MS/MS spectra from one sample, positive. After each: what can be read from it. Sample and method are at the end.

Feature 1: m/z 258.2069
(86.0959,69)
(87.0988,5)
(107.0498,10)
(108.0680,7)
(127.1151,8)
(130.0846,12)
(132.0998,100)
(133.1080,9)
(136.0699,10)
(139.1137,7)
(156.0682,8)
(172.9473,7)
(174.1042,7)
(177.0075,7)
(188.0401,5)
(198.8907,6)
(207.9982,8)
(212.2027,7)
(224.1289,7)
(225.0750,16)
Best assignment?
The ion is C14H28NO3+. This scan alone may not settle the call. Some main peaks are unassigned, so the spectrum may be mixed. It comes off at 230 s.

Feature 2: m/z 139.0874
(96.0793,8)
(109.0765,4) C6H9N2+
(111.0732,5)
(111.0924,6) C6H11N2+
(121.0563,4)
(121.0761,22) C7H9N2+
(125.9585,6)
(139.0871,100) C7H11N2O+ precursor
Best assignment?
Likely formula C7H10N2O ([M+H]+, ion C7H11N2O+). Estimated probability 0.87. It comes off at 231 s.
Structure candidates for C7H10N2O [M+H]+, most likely first: 4,7-dimethyl-5,6-dihydro-1,3-diazepin-2-one, CC1=NC(=O)N=C(C)CC1 (20%) | 3-(2-methyl-1H-imidazol-5-yl)prop-2-en-1-ol, Cc1ncc(C=CCO)[nH]1 (4%) | other (76%)

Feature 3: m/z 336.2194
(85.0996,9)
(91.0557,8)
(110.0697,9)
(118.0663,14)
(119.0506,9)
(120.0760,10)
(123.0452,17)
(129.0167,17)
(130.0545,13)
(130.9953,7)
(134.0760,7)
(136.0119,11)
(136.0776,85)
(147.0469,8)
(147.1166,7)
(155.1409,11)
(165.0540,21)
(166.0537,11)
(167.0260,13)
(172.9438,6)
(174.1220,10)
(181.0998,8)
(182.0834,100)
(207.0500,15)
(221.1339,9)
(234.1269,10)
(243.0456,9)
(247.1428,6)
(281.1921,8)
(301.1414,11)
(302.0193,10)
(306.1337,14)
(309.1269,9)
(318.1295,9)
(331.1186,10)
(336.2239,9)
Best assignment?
Ion formula probably C19H30NO4+. This scan alone may not settle the call. Some main peaks are unassigned, so the spectrum may be mixed. It comes off at 231 s.

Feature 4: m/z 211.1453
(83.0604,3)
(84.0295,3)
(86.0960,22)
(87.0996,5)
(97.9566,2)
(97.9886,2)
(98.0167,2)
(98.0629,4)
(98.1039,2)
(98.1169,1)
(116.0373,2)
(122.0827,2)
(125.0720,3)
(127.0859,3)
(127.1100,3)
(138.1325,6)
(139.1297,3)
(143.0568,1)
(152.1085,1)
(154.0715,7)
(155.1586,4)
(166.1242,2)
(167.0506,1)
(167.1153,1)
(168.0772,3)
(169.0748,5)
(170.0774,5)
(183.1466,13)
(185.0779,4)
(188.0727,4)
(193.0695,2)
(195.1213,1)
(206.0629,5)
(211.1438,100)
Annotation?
Ion formula probably C11H19N2O2+. It comes off at 231 s.

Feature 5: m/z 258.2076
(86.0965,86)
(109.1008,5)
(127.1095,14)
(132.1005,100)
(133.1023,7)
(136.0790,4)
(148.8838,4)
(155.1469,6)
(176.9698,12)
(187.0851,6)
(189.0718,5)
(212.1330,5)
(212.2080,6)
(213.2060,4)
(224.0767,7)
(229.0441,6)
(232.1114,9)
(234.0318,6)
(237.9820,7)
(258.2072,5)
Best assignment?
The ion is C14H28NO3+. This scan alone may not settle the call. It comes off at 231 s.

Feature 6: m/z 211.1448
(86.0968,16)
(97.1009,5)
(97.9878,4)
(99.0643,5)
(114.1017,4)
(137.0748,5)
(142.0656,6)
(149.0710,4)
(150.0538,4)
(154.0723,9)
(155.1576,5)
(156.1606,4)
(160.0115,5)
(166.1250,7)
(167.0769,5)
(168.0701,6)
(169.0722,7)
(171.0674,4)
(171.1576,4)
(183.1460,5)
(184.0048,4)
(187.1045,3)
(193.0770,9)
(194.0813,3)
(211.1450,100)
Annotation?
Likely formula C11H18N2O2 ([M+H]+, ion C11H19N2O2+). It comes off at 232 s.

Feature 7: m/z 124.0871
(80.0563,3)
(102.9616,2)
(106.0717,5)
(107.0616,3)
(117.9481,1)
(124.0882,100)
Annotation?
Likely formula C6H9N3 ([M+H]+, ion C6H10N3+). It comes off at 232 s.

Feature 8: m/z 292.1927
(103.0403,4) C4H7O3+
(103.0551,8) C8H7+
(120.0815,94) C8H10N+
(121.0836,8)
(127.1112,8) C8H15O+
(143.9939,7)
(149.0586,4)
(162.0508,4)
(166.0873,100) C9H12NO2+
(167.0917,7)
(182.9986,5)
(183.1142,10)
(189.0696,4)
(232.1577,4)
(250.0807,5)
Identity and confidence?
[M+H]+ of C17H25NO3; a weak lead is Phe-C8:0, CCCCCCCC(=O)NC(Cc1ccccc1)C(=O)O or something close to it. This scan alone may not settle the call. Estimated probability 0.52. It comes off at 233 s.
Structure candidates for C17H25NO3 [M+H]+, most likely first: Phe-C8:0, CCCCCCCC(=O)NC(Cc1ccccc1)C(=O)O (35%) | other (65%)

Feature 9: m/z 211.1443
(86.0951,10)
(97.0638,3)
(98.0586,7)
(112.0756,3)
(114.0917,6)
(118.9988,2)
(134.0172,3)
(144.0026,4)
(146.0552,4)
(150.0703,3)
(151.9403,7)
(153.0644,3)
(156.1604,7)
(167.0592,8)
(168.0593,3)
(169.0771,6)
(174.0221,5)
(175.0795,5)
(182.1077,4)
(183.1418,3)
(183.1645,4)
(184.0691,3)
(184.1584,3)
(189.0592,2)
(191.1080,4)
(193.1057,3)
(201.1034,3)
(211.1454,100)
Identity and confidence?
Likely formula C11H18N2O2 ([M+H]+, ion C11H19N2O2+). It comes off at 233 s.

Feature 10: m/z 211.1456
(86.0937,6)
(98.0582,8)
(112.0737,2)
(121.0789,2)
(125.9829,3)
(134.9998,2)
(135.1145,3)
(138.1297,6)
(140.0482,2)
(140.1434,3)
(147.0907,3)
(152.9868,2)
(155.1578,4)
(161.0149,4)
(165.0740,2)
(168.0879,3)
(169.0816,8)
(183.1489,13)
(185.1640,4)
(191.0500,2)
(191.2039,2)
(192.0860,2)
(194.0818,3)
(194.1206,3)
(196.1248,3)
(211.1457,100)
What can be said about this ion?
Ion formula probably C11H19N2O2+. It comes off at 234 s.

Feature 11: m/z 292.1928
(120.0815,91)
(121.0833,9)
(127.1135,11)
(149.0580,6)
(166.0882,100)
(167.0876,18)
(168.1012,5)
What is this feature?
The ion is C17H26NO3+. This scan alone may not settle the call. Some main peaks are unassigned, so the spectrum may be mixed. It comes off at 234 s.

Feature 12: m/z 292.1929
(80.9505,10)
(84.0799,5)
(86.0941,5)
(103.0551,5) C8H7+
(120.0817,99) C8H10N+
(121.0860,27)
(127.1120,9) C8H15O+
(129.1083,6)
(131.0501,6) C9H7O+
(165.1022,4)
(166.0521,5)
(166.0878,100) C9H12NO2+
(167.0908,7)
(189.0772,7)
(224.0680,4)
(245.0765,4)
(248.0025,5)
(250.8694,5)
(276.0886,4)
What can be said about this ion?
[M+H]+ of C17H25NO3; best candidate, uncertain: Phe-C8:0, CCCCCCCC(=O)NC(Cc1ccccc1)C(=O)O. Class: Carboxylic acids and derivatives. Estimated probability 0.68. It comes off at 235 s.
Structure candidates for C17H25NO3 [M+H]+, most likely first: Phe-C8:0, CCCCCCCC(=O)NC(Cc1ccccc1)C(=O)O (68%) | other (32%)

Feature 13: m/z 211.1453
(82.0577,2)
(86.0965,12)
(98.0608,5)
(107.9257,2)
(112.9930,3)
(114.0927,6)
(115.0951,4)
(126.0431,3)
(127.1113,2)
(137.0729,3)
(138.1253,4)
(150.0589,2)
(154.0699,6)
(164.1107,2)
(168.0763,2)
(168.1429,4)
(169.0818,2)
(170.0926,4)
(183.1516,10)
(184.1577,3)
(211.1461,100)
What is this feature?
[M+H]+ of C11H18N2O2; a weak lead is Cyclo(proline-leucine), CC(C)CC1NC(=O)C2CCCN2C1=O or something close to it. It comes off at 235 s.

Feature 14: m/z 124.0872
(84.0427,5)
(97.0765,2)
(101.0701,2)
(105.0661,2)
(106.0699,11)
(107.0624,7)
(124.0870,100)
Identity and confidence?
Likely formula C6H9N3 ([M+H]+, ion C6H10N3+). It comes off at 236 s.

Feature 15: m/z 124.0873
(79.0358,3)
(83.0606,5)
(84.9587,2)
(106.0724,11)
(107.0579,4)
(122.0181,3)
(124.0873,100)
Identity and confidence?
The ion is C6H10N3+. This scan alone may not settle the call. It comes off at 236 s.

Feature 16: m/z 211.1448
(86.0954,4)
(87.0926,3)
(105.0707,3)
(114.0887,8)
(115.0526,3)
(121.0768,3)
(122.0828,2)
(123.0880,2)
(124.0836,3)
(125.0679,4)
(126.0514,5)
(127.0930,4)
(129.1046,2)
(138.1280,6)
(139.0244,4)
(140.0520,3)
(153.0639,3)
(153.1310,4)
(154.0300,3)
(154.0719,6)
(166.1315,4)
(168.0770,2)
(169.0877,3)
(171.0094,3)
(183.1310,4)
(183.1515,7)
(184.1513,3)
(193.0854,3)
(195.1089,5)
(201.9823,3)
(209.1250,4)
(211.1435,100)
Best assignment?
The ion is C11H19N2O2+. It comes off at 237 s.

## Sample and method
Species: Escherichia coli
Mass spectrometer: maXis 4G
Preparation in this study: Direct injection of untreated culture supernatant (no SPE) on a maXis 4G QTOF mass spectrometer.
Extract: untreated, no SPE
Method: direct injection, maXis 4G
Setting: American Gut bloom isolates
Material: culture supernatant
Title: AMG Bloom Attack untreated supernatant
